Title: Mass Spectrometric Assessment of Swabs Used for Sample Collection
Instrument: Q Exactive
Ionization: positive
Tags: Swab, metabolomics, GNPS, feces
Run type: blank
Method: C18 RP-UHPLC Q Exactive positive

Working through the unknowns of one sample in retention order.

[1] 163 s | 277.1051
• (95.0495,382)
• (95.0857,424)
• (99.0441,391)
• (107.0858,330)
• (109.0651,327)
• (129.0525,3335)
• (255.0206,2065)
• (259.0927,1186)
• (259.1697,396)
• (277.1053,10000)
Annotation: C13H18NaO5+; most likely C13H18O5 as [M+Na]+. No structure assigned.
Annotated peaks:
95.0495: C6H7O+
95.0857: C7H11+
99.0441: C5H7O2+
107.0858: C8H11+
109.0651: C7H9O+
129.0525: C4H10NaO3+
277.1053: C13H18NaO5+ precursor

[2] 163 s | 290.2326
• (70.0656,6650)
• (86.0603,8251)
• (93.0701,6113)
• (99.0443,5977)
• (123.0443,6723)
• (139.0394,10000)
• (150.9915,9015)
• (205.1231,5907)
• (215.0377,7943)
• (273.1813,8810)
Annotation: Low-mass fragments fit 86.0603 C4H8NO+, 70.0656 C4H8N+.

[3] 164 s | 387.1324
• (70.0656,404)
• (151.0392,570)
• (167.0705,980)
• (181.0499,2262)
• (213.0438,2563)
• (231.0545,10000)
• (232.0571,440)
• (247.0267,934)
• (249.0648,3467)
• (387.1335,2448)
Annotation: Ranked ion formulas (unconfirmed): C15H23N4O6S+, score 0.18.

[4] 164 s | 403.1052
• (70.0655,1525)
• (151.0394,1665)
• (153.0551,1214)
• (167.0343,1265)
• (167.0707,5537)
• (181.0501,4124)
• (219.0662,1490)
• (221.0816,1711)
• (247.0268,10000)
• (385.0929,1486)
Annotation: Ranked ion formulas (unconfirmed): C20H20ClN2O5+, score 0.61. If right, neutral C20H19ClN2O5, [M+H]+. Under C20H20ClN2O5+: fragment formulas: 247.0268 C12H8ClN2O2+, 221.0816 C12H13O4+, 219.0662 C12H11O4+, 181.0501 C9H9O4+, 167.0707 C9H11O3+, 167.0343 C8H7O4+, 153.0551 C8H9O3+, 151.0394 C8H7O3+, 70.0655 C4H8N+.

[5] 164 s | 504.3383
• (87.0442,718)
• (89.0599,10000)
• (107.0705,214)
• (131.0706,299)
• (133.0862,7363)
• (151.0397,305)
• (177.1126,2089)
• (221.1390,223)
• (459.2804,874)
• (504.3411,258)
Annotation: [M+NH4]+ of C22H46O11; best candidate, uncertain: CCOCCOCCOCCOCCOCCOCCOCCOCCOCCOCCO.
Annotated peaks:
87.0442: C4H7O2+
89.0599: C4H9O2+
133.0862: C6H13O3+
177.1126: C8H17O4+
459.2804: C20H43O11+ (C2H7N lost)
504.3411: C22H50NO11+ precursor
Ranked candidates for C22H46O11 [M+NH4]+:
CCOCCOCCOCCOCCOCCOCCOCCOCCOCCOCCO 0.64
OCCOCCOCCOCCOCCCCOCCOCCOCCOCCOCCO 0.03
something else 0.33

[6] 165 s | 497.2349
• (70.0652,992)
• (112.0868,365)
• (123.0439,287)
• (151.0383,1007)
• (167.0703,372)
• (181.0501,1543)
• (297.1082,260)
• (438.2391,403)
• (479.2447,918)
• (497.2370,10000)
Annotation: Low-mass fragments fit 112.0868 C5H10N3+, 70.0652 C4H8N+.

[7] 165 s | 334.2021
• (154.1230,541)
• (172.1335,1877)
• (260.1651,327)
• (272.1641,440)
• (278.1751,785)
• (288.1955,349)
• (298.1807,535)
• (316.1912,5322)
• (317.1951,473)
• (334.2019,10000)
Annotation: [M+H]+ of C19H27NO4; best candidate, uncertain: Drotebanol, COc1ccc2c(c1OC)C13CCN(C)C(C2)C1(O)CCC(O)C3.
Annotated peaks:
154.1230: C9H16NO+
172.1335: C9H18NO2+
260.1651: C16H22NO2+ (C3H6O2 lost)
272.1641: C17H22NO2+ (C2H6O2 lost)
278.1751: C16H24NO3+ (C3H4O lost)
288.1955: C18H26NO2+ (CH2O2 lost)
298.1807: C19H24NO2+ (2 H2O lost)
316.1912: C19H26NO3+ (H2O lost)
334.2019: C19H28NO4+ precursor
Ranked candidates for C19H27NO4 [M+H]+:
Drotebanol, COc1ccc2c(c1OC)C13CCN(C)C(C2)C1(O)CCC(O)C3 0.60
Methiosetin, CC(O)C1C(=O)C(=C(O)C2C(C)C=CC3CCCCC32)C(=O)N1C 0.08
something else 0.32

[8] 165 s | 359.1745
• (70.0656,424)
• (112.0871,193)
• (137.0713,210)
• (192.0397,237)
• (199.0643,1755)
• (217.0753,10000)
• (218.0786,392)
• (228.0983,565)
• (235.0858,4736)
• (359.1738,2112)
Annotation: Likely metal adduct ion.

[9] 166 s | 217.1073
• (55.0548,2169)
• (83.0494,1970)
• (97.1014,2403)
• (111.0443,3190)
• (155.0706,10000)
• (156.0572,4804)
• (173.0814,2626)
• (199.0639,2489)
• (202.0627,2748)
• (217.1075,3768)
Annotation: [M+H]+ of C10H16O5; best candidate, uncertain: Lactone G (AA-DEG), O=C1CCCCC(=O)OCCOCCO1. A better scan would help confirm this.
Annotated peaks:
55.0548: C4H7+
83.0494: C5H7O+
97.1014: C7H13+
111.0443: C6H7O2+
155.0706: C8H11O3+ (C2H6O2 lost)
173.0814: C8H13O4+ (C2H4O lost)
217.1075: C10H17O5+ precursor
Ranked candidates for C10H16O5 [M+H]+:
Lactone G (AA-DEG), O=C1CCCCC(=O)OCCOCCO1 0.58
something else 0.42

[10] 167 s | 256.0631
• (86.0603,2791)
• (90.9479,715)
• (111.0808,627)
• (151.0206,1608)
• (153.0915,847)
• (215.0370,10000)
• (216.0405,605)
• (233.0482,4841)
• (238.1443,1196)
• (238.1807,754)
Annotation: Likely iron adduct ion: FeC10H18NO3+.

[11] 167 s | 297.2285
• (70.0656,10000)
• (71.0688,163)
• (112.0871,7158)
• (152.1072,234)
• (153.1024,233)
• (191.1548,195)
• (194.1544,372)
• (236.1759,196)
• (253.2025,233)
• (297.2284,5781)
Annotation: Ranked ion formulas (unconfirmed): C15H29N4O2+, score 0.72. If right, neutral C15H28N4O2, [M+H]+. Under C15H29N4O2+: fragment formulas: 112.0871 C5H10N3+, 70.0656 C4H8N+.

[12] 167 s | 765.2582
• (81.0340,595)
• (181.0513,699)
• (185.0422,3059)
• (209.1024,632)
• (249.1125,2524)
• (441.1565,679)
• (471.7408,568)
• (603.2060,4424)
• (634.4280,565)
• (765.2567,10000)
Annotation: Precursor loses C6H10O5 to 603.2060. Low-mass fragments fit 81.0340 C5H5O+.

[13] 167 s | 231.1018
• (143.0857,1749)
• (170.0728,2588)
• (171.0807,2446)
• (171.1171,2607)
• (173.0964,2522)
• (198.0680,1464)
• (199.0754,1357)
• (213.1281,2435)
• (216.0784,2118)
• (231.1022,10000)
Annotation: Precursor loses CH4O to 199.0754, C2H4O2 to 171.0807. Low-mass fragments fit 171.1171 C13H15+, 143.0857 C11H11+.

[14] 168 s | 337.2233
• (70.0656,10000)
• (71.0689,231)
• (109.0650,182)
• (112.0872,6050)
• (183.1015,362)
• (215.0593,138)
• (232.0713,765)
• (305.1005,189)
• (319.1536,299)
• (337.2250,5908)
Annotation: Ranked ion formulas (unconfirmed): C17H29N4O3+, score 0.70. If right, neutral C17H28N4O3, [M+H]+. Under C17H29N4O3+: peaks explained: 112.0872 C5H10N3+, 70.0656 C4H8N+.

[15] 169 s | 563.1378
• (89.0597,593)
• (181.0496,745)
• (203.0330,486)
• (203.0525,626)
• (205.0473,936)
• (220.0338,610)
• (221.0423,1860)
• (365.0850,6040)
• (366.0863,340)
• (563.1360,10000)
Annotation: Tentatively COc1cc(C(=O)OCC2OC(Oc3c(OC)cc(C(=O)O)cc3OC)C(O)C(O)C2O)cc(OC)c1O or a related isomer (C24H28O14, [M+Na]+).
Annotated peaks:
89.0597: C4H9O2+
181.0496: C9H9O4+
203.0525: C6H12NaO6+
205.0473: C9H10NaO4+
220.0338: C9H9NaO5+•
221.0423: C9H10NaO5+
365.0850: C15H18NaO9+
563.1360: C24H28NaO14+ precursor
Ranked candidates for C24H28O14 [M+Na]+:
COc1cc(C(=O)OCC2OC(Oc3c(OC)cc(C(=O)O)cc3OC)C(O)C(O)C2O)cc(OC)c1O 0.61
COc1cc(C(=O)OCC2OC(OC(=O)c3cc(OC)c(O)c(OC)c3)C(O)C(O)C2O)cc(OC)c1O 0.12
something else 0.27
